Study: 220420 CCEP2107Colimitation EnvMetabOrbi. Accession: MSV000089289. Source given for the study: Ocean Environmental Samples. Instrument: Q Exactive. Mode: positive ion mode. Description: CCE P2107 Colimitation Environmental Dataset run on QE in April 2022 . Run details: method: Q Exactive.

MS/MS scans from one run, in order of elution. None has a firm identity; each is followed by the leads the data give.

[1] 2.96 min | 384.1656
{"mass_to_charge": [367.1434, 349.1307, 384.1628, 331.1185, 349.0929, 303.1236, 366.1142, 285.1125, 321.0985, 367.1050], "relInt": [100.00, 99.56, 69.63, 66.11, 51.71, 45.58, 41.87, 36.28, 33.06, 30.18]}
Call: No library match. Formula: undetermined.

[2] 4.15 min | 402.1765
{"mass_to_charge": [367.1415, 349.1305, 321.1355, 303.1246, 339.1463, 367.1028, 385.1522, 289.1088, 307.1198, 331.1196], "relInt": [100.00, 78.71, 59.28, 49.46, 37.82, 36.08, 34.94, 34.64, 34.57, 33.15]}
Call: Composition C18H28NO9+; not identified further. This scan alone may not settle the call.

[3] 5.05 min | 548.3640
{"mass_to_charge": [89.0599, 103.0755, 133.0860, 147.1017, 99.0806, 531.3377, 87.0442, 177.1124, 143.1069, 81.0701], "relInt": [100.00, 96.09, 70.12, 34.69, 20.10, 16.00, 14.88, 14.76, 5.87, 5.62], "ion": ["C4H9O2+", "C5H11O2+", "C6H13O3+", "C7H15O3+", "C6H11O+", "C24H51O12+ (loss of NH3)", "C4H7O2+", "C8H17O4+", "C8H15O2+", "C6H9+"]}
Call: [M+NH4]+ of C24H50O12; best candidate, uncertain: COCCOCCOCCOCCOCCOCCOCCOCCOCCOCCOCCOC.
Candidates for C24H50O12 [M+NH4]+, with the chance of each: COCCOCCOCCOCCOCCOCCOCCOCCOCCOCCOCCOC, p=0.53 | something else, p=0.47

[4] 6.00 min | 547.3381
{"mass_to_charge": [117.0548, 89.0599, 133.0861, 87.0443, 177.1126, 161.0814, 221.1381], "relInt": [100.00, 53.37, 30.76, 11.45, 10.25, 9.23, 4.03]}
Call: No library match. Formula: undetermined. By mass alone: 161.0814 C7H13O4+, 133.0861 C6H13O3+, 117.0548 C5H9O3+, 89.0599 C4H9O2+, 87.0443 C4H7O2+. Possible markers: 133.0861 (polyethylene glycol unit), 89.0599 (polyethylene glycol unit).

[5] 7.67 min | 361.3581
{"mass_to_charge": [361.3581, 81.0701, 140.1435, 95.0856, 290.2841, 157.1702, 121.1012, 137.1326, 283.1330, 343.1907], "relInt": [100.00, 66.80, 25.00, 23.67, 14.64, 14.12, 10.11, 9.42, 9.34, 8.59], "ion": ["C24H45N2+ precursor", "C6H9+", "C9H18N+", "C7H11+", "C20H36N+ (loss of C4H9N)", "C9H21N2+", "C9H13+", "C10H17+", "", ""]}
Call: Likely formula C24H44N2 ([M+H]+, ion C24H45N2+).

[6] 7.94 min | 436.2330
{"mass_to_charge": [401.1976, 419.2114, 355.1906, 387.1843, 341.1758, 383.1841, 373.2050, 369.1706, 373.1599, 359.1866], "relInt": [100.00, 85.50, 49.12, 46.14, 42.90, 41.04, 40.19, 35.55, 34.45, 33.76], "ion": ["", "", "C22H27O4+ (loss of CH7NO3)", "", "C21H25O4+ (loss of C2H9NO3)", "", "", "C22H25O5+ (loss of CH9NO2)", "", "C21H27O5+ (loss of C2H7NO2)"]}
Call: Likely formula C23H30O7 ([M+NH4]+, ion C23H34NO7+).

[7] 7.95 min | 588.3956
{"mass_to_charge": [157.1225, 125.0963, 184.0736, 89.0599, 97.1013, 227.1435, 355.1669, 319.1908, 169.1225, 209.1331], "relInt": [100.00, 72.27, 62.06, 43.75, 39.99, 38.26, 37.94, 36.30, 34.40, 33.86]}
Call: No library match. Formula: undetermined. By mass alone: 169.1225 C10H17O2+, 157.1225 C9H17O2+, 125.0963 C8H13O+, 97.1013 C7H13+, 89.0599 C4H9O2+. Possible markers: 89.0599 (polyethylene glycol unit).

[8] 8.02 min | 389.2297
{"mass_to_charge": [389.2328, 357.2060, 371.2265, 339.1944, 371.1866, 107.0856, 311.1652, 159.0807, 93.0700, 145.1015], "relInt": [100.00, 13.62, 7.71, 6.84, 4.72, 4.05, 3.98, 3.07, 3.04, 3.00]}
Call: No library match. Formula: undetermined. By mass alone: 145.1015 C11H13+, 107.0856 C8H11+, 93.0700 C7H9+.

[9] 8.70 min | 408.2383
{"mass_to_charge": [391.2157, 373.2016, 359.1859, 345.2057, 341.1751, 327.1962, 313.1799, 373.1634, 391.1735, 345.1693], "relInt": [100.00, 76.86, 48.24, 37.92, 35.99, 35.38, 35.13, 32.28, 29.69, 29.15], "ion": ["", "C22H29O5+ (loss of H2O + NH3)", "C21H27O5+ (loss of CH7NO)", "C21H29O4+ (loss of CH5NO2)", "C21H25O4+ (loss of CH9NO2)", "C21H27O3+ (loss of CH7NO3)", "C20H25O3+ (loss of C2H9NO3)", "", "", "C20H25O5+ (loss of C2H9NO)"]}
Call: Composition C22H34NO6+; not identified further.

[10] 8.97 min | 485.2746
{"mass_to_charge": [133.1013, 147.1170, 213.1640, 121.1013, 91.0544, 105.0700, 313.2739, 145.1013, 131.0857, 119.0857], "relInt": [100.00, 78.56, 78.32, 64.45, 63.38, 55.03, 54.64, 51.86, 51.46, 49.63], "ion": ["C10H13+", "C11H15+", "C16H21+", "C9H13+", "C7H7+", "C8H9+", "C19H37O3+", "C11H13+", "C10H11+", "C9H11+"]}
Call: Tentatively the lipid MGMG 16:4 (C25H40O9, [M+H]+).

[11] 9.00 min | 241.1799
{"mass_to_charge": [223.1696, 187.1483, 147.1170, 121.1013, 95.0857, 131.0857, 145.1014, 81.0701, 97.0649, 107.0857], "relInt": [100.00, 67.43, 58.64, 33.59, 28.71, 28.44, 23.90, 23.65, 21.30, 20.20], "ion": ["C14H23O2+ (loss of H2O)", "C14H19+ (loss of 3 H2O)", "C11H15+ (loss of C3H10O3)", "C9H13+", "C7H11+", "C10H11+", "C11H13+ (loss of C3H12O3)", "C6H9+", "C6H9O+", "C8H11+"]}
Call: Tentatively the lipid FA 14:2;O (C14H24O3, [M+H]+).

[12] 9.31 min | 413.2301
{"mass_to_charge": [243.0996, 143.0105, 343.1888, 98.9843, 413.2350, 199.0741, 83.0858, 135.0809, 119.0855, 81.0702], "relInt": [100.00, 57.37, 42.75, 31.45, 30.47, 29.15, 24.30, 21.17, 20.96, 20.01], "ion": ["C8H20O6P+", "C2H8O5P+", "C14H32O7P+ (loss of C4H6O)", "H4O4P+", "C18H38O8P+ precursor", "C6H16O5P+", "C6H11+", "C9H11O+", "C9H11+", "C6H9+"]}
Call: Likely formula C18H37O8P ([M+H]+, ion C18H38O8P+). Class: Organic phosphoric acids and derivatives.

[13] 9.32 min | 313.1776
{"mass_to_charge": [268.2638, 213.0889, 112.9999, 95.0856, 83.0858, 101.0962, 313.1793, 123.0805, 157.1014, 171.1170], "relInt": [100.00, 84.77, 42.99, 41.09, 31.05, 28.34, 26.15, 24.52, 20.40, 19.93], "ion": ["", "", "", "C7H11+", "C6H11+", "C6H13O+", "C20H25O3+ precursor", "C8H11O+", "C12H13+", "C13H15+"]}
Call: Ion formula probably C20H25O3+.

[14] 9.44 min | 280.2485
{"mass_to_charge": [89.0599, 151.0968, 263.2221, 133.0861, 263.1649, 201.1842], "relInt": [100.00, 66.99, 40.99, 35.96, 6.15, 4.21], "ion": ["", "C6H15O4+", "C14H31O4+ (loss of NH3)", "", "", "C12H25O2+ (loss of C2H9NO2)"]}
Call: Tentatively 2-[2-(2-octoxyethoxy)ethoxy]ethanol, CCCCCCCCOCCOCCOCCO or a related isomer (C14H30O4, [M+NH4]+).
Candidates for C14H30O4 [M+NH4]+, with the chance of each: 2-[2-(2-octoxyethoxy)ethoxy]ethanol, CCCCCCCCOCCOCCOCCO, p=0.43 | something else, p=0.57

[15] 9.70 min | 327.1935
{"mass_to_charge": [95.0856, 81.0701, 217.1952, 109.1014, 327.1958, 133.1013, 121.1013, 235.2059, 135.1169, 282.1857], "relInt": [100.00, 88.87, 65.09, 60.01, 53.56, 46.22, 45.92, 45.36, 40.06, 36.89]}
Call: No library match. Formula: undetermined. By mass alone: 135.1169 C10H15+, 133.1013 C10H13+, 121.1013 C9H13+, 109.1014 C8H13+, 95.0856 C7H11+, 81.0701 C6H9+.

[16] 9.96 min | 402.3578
{"mass_to_charge": [283.2635, 402.3571, 131.0857, 117.0700, 129.0700, 169.1012, 133.1013, 91.0543, 143.0857, 277.1802], "relInt": [100.00, 28.22, 17.48, 17.38, 17.24, 14.05, 13.78, 13.76, 13.27, 13.26], "ion": ["C18H35O2+", "C23H48NO4+ precursor", "C10H11+", "C9H9+", "C10H9+", "", "C10H13+", "C7H7+", "C11H11+", ""]}
Call: Ion formula probably C23H48NO4+. This ion alone may not settle the call.

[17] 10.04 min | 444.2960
{"mass_to_charge": [115.0755, 133.0861, 89.0599, 205.1225], "relInt": [100.00, 33.54, 20.97, 4.14], "ion": ["C6H11O2+", "C6H13O3+", "C4H9O2+", "C13H17O2+"]}
Call: Ion formula probably C23H42NO7+. The call may need more than this one scan.

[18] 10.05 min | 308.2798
{"mass_to_charge": [151.0967, 89.0599, 291.2534, 85.1014, 133.0861, 107.0704], "relInt": [100.00, 89.55, 40.28, 39.72, 32.81, 5.63], "ion": ["C6H15O4+", "", "C16H35O4+ (loss of NH3)", "C6H13+", "", "C4H11O3+"]}
Call: Tentatively 2-[2-(2-decoxyethoxy)ethoxy]ethanol, CCCCCCCCCCOCCOCCOCCO or a related isomer (C16H34O4, [M+NH4]+). Class: Organooxygen compounds.
Candidates for C16H34O4 [M+NH4]+, with the chance of each: 2-[2-(2-decoxyethoxy)ethoxy]ethanol, CCCCCCCCCCOCCOCCOCCO, p=0.56 | 2-[2-[2-(8-methylnonoxy)ethoxy]ethoxy]ethanol, CC(C)CCCCCCCOCCOCCOCCO, p=0.11 | something else, p=0.33

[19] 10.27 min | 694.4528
{"mass_to_charge": [228.1962, 175.1485, 336.2175, 226.1805, 193.1590, 372.2386, 95.0857, 83.0494, 127.0393, 109.1013], "relInt": [100.00, 37.13, 30.30, 30.27, 25.54, 23.45, 21.39, 17.80, 16.13, 16.08], "ion": ["C13H26NO2+", "C13H19+", "C19H30NO4+", "C13H24NO2+", "C13H21O+", "C19H34NO6+", "C7H11+", "C5H7O+", "C6H7O3+", "C8H13+"]}
Call: Ion formula probably C38H64NO10+.

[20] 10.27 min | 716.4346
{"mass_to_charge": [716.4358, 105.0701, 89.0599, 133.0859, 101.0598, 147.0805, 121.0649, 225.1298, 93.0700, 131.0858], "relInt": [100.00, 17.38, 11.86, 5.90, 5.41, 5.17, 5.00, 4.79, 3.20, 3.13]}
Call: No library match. Candidate ion formulas, none certain: C33H67NO13P+ 0.51; C38H63NNaO10+ 0.23. Assuming C33H67NO13P+: assigned ions: 147.0805 C10H11O+, 133.0859 C6H13O3+, 131.0858 C10H11+, 121.0649 C8H9O+, 105.0701 C8H9+, 101.0598 C5H9O2+, 93.0700 C7H9+, 89.0599 C4H9O2+.

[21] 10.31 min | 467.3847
{"mass_to_charge": [210.1855, 199.0733, 299.1621, 227.2121, 399.2499, 83.0858, 81.0702, 101.0962, 196.1696, 107.0856], "relInt": [100.00, 40.23, 32.91, 20.28, 15.48, 14.40, 11.66, 10.41, 9.12, 8.59], "ion": ["C13H24NO+", "", "", "C13H27N2O+", "", "C6H11+", "C6H9+", "C6H13O+", "C12H22NO+", "C8H11+"]}
Call: Likely formula C27H50N2O4 ([M+H]+, ion C27H51N2O4+). This scan alone may not settle the call.

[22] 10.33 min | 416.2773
{"mass_to_charge": [199.0732, 299.1624, 335.2225, 399.2521, 127.1118, 83.0858, 101.0962, 367.2478, 277.1800, 95.0856], "relInt": [100.00, 73.78, 40.33, 39.70, 26.10, 17.87, 17.22, 15.44, 13.82, 12.18], "ion": ["C6H16O5P+", "C12H28O6P+", "", "C18H40O7P+ (loss of NH3)", "C8H15O+", "C6H11+", "C6H13O+", "", "", "C7H11+"]}
Call: Ion formula probably C18H43NO7P+.

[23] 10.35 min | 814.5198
{"mass_to_charge": [399.2511, 199.0732, 299.1619, 83.0858, 101.0960, 98.9843, 143.0106, 184.0736], "relInt": [100.00, 60.74, 60.45, 11.72, 8.97, 8.84, 7.41, 4.20], "ion": ["C18H40O7P+", "C6H16O5P+", "C12H28O6P+", "C6H11+", "C6H13O+", "H4O4P+", "C2H8O5P+", "C5H15NO4P+"]}
Call: Likely Tri(butoxyethyl)phosphate, CCCCOCCOP(=O)(OCCOCCCC)OCCOCCCC or a close isomer (C18H39O7P, [2M+NH4]+). This ion alone may not settle the call.

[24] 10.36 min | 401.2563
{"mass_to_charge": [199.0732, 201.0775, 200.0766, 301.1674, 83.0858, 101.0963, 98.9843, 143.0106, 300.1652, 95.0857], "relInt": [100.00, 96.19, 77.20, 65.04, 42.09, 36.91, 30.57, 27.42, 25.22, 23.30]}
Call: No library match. Formula: undetermined. By mass alone: 101.0963 C6H13O+, 95.0857 C7H11+, 83.0858 C6H11+.

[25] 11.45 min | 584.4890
{"mass_to_charge": [339.2897, 228.1962, 175.1486, 95.0857, 193.1592, 210.1859, 83.0857, 81.0703, 109.1013, 97.1013], "relInt": [100.00, 86.28, 22.42, 19.84, 17.37, 12.95, 12.45, 12.14, 12.02, 11.30], "ion": ["C21H39O3+", "C13H26NO2+", "C13H19+", "C7H11+", "C13H21O+", "C13H24NO+", "C6H11+", "C6H9+", "C8H13+", "C7H13+"]}
Call: Ion formula probably C34H66NO6+.

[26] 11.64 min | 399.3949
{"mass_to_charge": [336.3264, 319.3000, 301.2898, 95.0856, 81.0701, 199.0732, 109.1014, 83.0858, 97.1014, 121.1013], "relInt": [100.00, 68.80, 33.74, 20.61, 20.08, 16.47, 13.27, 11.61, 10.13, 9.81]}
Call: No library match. Candidate ion formulas, none certain: C24H51N2O2+ 0.19. By mass alone: 121.1013 C9H13+, 109.1014 C8H13+, 97.1014 C7H13+, 95.0856 C7H11+, 83.0858 C6H11+, 81.0701 C6H9+.

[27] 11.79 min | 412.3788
{"mass_to_charge": [212.2013, 228.1965, 175.1483, 177.1636, 95.0857, 230.2119, 193.1592, 195.1743, 83.0856, 97.1014], "relInt": [100.00, 76.27, 52.44, 35.94, 34.03, 32.25, 28.88, 28.08, 21.86, 21.25], "ion": ["C13H26NO+", "C13H26NO2+", "C13H19+", "C13H21+", "C7H11+", "C13H28NO2+", "C13H21O+", "C13H23O+", "C6H11+", "C7H13+"]}
Call: Likely formula C25H49NO3 ([M+H]+, ion C25H50NO3+). Class: Fatty Acyls. This scan alone may not settle the call.
Candidates for C25H49NO3 [M+H]+, with the chance of each: CCCCCCCCCCCCOC(=O)CCCCCCCCCCCC(N)=O (in silico), p=0.07 | CCCCCCCCCCCCNC(=O)CCCCCCCCCCCC(=O)O (in silico), p=0.06 | something else, p=0.87

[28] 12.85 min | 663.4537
{"mass_to_charge": [495.2665, 439.2041, 551.3292, 383.1410, 607.3907, 327.0782, 313.2093], "relInt": [100.00, 69.48, 52.88, 50.10, 32.30, 31.54, 4.30], "ion": ["C30H40O4P+", "C26H32O4P+", "C34H48O4P+", "C22H24O4P+", "C38H56O4P+ (loss of C4H8)", "C18H16O4P+", ""]}
Call: [M+H]+ of C42H63O4P, probably Tris(2,4-di-tert-butylphenyl)phosphate, CC(C)(C)c1ccc(OP(=O)(Oc2ccc(C(C)(C)C)cc2C(C)(C)C)Oc2ccc(C(C)(C)C)cc2C(C)(C)C)c(C(C)(C)C)c1. Class: Organic phosphoric acids and derivatives.
Candidates for C42H63O4P [M+H]+, with the chance of each: Tris(2,4-di-tert-butylphenyl)phosphate, CC(C)(C)c1ccc(OP(=O)(Oc2ccc(C(C)(C)C)cc2C(C)(C)C)Oc2ccc(C(C)(C)C)cc2C(C)(C)C)c(C(C)(C)C)c1, p=0.76 | tris(3,5-ditert-butylphenyl) phosphate, CC(C)(C)c1cc(OP(=O)(Oc2cc(C(C)(C)C)cc(C(C)(C)C)c2)Oc2cc(C(C)(C)C)cc(C(C)(C)C)c2)cc(C(C)(C)C)c1, p=0.04 | something else, p=0.20

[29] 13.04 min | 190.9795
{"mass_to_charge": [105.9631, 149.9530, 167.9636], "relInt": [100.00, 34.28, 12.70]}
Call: Likely inorganic or metal-containing ion.
